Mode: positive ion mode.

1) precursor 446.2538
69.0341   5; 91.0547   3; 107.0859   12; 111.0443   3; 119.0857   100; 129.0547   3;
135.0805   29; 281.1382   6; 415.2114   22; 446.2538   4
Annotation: Ion C25H36NO6+, likely [M+NH4]+ of C25H32O6; structure open. Estimated probability 0.90. Energy setting: 30.
Chance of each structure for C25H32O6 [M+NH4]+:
Cc1ccc(C2OC(C(O)CO)C3OC(c4ccc(C)c(C)c4)OC(C)C3O2)cc1C (0.13)
Cc1ccc(C2OC3COC(c4ccc(C(C)C)cc4)OC3C(C(O)CO)O2)cc1C (0.09)
Cc1ccc(C2OCC3OC(c4ccc(C(C)C)cc4)OC(C(O)CO)C3O2)cc1C (0.05)
none of these (0.73)
Fragment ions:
446.2538 C25H36NO6+ precursor
415.2114 C24H31O6+
281.1382 C15H21O5+
135.0805 C9H11O+
119.0857 C9H11+
107.0859 C8H11+
69.0341 C4H5O+

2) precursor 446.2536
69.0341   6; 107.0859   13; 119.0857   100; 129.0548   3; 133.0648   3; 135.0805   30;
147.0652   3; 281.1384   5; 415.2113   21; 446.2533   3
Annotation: Ion C25H36NO6+, likely [M+NH4]+ of C25H32O6; structure open. Estimated probability 0.90. Energy setting: 30.
Chance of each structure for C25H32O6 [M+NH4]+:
Cc1ccc(C2OC(C(O)CO)C3OC(c4ccc(C)c(C)c4)OC(C)C3O2)cc1C (0.13)
Cc1ccc(C2OC3COC(c4ccc(C(C)C)cc4)OC3C(C(O)CO)O2)cc1C (0.09)
Cc1ccc(C2OCC3OC(c4ccc(C(C)C)cc4)OC(C(O)CO)C3O2)cc1C (0.05)
none of these (0.73)
Fragment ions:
446.2533 C25H36NO6+ precursor
415.2113 C24H31O6+
281.1384 C15H21O5+
135.0805 C9H11O+
119.0857 C9H11+
107.0859 C8H11+
69.0341 C4H5O+

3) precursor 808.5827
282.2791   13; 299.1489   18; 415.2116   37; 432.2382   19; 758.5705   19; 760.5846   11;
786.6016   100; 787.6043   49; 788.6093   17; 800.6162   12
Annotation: Ion formula C44H84NNaO8P+; adduct and structure open. This scan alone may not settle the call. Some main peaks are unassigned, so the spectrum may be mixed.

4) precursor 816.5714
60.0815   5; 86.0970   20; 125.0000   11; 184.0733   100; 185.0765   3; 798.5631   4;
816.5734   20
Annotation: Probably PC 36:3;O2, C44H82NO10P, as [M+H]+. Estimated probability 0.80. Energy setting: 30.
Fragment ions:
816.5734 C44H83NO10P+ precursor
184.0733 C5H15NO4P+
125.0000 C2H6O4P+
86.0970 C5H12N+
60.0815 C3H10N+

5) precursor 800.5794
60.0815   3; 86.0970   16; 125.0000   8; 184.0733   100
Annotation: Best ion formula, uncertain: C44H83NO9P+. Class: Glycerophospholipids. Estimated probability 0.88. Energy setting: 30.
Fragment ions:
184.0733 C5H15NO4P+
125.0000 C2H6O4P+
86.0970 C5H12N+

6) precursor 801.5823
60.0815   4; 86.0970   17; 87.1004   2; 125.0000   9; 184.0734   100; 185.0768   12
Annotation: Best ion formula, uncertain: C44H83NO9P+. The selected precursor is its M+1 isotope peak. Estimated probability 0.87. Energy setting: 30.

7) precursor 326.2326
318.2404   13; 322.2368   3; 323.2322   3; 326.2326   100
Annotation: Best ion formula, uncertain: C18H32NO4+.

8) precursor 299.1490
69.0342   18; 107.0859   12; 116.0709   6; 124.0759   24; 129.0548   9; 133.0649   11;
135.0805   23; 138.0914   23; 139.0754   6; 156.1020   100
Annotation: Small ions: 156.1020 C8H14NO2+, 138.0914 C8H12NO+, 135.0805 C9H11O+, 129.0548 C6H9O3+, 124.0759 C7H10NO+, 116.0709 C5H10NO2+, 107.0859 C8H11+. Formula: undetermined. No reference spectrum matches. Energy setting: 30.

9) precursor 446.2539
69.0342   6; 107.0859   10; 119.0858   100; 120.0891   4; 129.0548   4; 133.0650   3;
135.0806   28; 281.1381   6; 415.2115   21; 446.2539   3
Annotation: Ion C25H36NO6+, likely [M+NH4]+ of C25H32O6; structure open. Estimated probability 0.88. Energy setting: 30.
Chance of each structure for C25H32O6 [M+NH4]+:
Cc1ccc(C2OC(C(O)CO)C3OC(c4ccc(C)c(C)c4)OC(C)C3O2)cc1C (0.13)
Cc1ccc(C2OC3COC(c4ccc(C(C)C)cc4)OC3C(C(O)CO)O2)cc1C (0.09)
Cc1ccc(C2OCC3OC(c4ccc(C(C)C)cc4)OC(C(O)CO)C3O2)cc1C (0.05)
none of these (0.73)
Fragment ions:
446.2539 C25H36NO6+ precursor
415.2115 C24H31O6+
281.1381 C15H21O5+
135.0806 C9H11O+
119.0858 C9H11+
107.0859 C8H11+
69.0342 C4H5O+

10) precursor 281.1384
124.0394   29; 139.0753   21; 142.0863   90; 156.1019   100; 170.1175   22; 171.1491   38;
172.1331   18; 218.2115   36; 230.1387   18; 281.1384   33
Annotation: Ion formula C15H21O5+; adduct and structure open. This scan alone may not settle the call. Some main peaks are unassigned, so the spectrum may be mixed.

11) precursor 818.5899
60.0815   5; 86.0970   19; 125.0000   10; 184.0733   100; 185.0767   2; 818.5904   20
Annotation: Tentatively the lipid PC 36:2;O2 (C44H84NO10P, [M+H]+). Estimated probability 0.68. Energy setting: 30.
Fragment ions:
818.5904 C44H85NO10P+ precursor
184.0733 C5H15NO4P+
125.0000 C2H6O4P+
86.0970 C5H12N+
60.0815 C3H10N+

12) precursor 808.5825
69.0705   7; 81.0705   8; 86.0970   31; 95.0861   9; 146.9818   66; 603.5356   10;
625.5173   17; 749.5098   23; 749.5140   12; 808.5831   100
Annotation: Best ion formula, uncertain: C44H84NNaO8P+. Estimated probability 0.77. Energy setting: 30.
Fragment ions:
808.5831 C44H84NNaO8P+ precursor
749.5098 C41H75NaO8P+
603.5356 C39H71O4+
146.9818 C2H5NaO4P+
95.0861 C7H11+
86.0970 C5H12N+
81.0705 C6H9+
69.0705 C5H9+

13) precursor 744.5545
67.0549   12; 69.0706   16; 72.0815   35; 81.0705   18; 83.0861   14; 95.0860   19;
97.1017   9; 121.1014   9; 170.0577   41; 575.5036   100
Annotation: Ion C41H79NO8P+, likely [M+H]+ of C41H78NO8P; structure open. Estimated probability 0.96. Energy setting: 30.
Chance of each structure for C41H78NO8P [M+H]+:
CCCCCC=CCC=CCCCCCCCC(=O)OCC(COP(=O)(O)OCCN(C)C)OC(=O)CCCCCCCCCCCCCCC (0.23)
CCCCCC=CCC=CCCCCCCCC(=O)OC(COC(=O)CCCCCCCCCCCCCCC)COP(=O)(O)OCCN(C)C (0.21)
CCCCC=CCCCCCCCC(=O)OCC(COP(=O)(O)OCCN(C)C)OC(=O)CCCCCCCCCC=CCCCCCCCC (0.05)
CCCCC=CCCCCCCCC(=O)OC(COC(=O)CCCCCCCCCC=CCCCCCCCC)COP(=O)(O)OCCN(C)C (0.04)
none of these (0.47)
Fragment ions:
575.5036 C37H67O4+
170.0577 C4H13NO4P+
121.1014 C9H13+
97.1017 C7H13+
95.0860 C7H11+
83.0861 C6H11+
81.0705 C6H9+
72.0815 C4H10N+
69.0706 C5H9+
67.0549 C5H7+

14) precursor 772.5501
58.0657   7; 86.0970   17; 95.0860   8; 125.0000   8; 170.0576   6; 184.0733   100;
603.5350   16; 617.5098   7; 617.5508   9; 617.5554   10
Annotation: Tentatively the lipid PC 34:3;O (C42H78NO9P, [M+H]+). The call may need more than this one scan. Estimated probability 0.51. Energy setting: 30.
Fragment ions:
617.5508 C40H73O4+
603.5350 C39H71O4+
184.0733 C5H15NO4P+
170.0576 C4H13NO4P+
125.0000 C2H6O4P+
95.0860 C7H11+
86.0970 C5H12N+
58.0657 C3H8N+

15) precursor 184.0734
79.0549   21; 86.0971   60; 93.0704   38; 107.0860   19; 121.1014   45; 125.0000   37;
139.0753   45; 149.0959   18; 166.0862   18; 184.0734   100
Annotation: Ion formula C5H15NO4P+; adduct and structure open. This scan alone may not settle the call. Estimated probability 0.98. Energy setting: 30.
Fragment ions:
184.0734 C5H15NO4P+ precursor
125.0000 C2H6O4P+
86.0971 C5H12N+
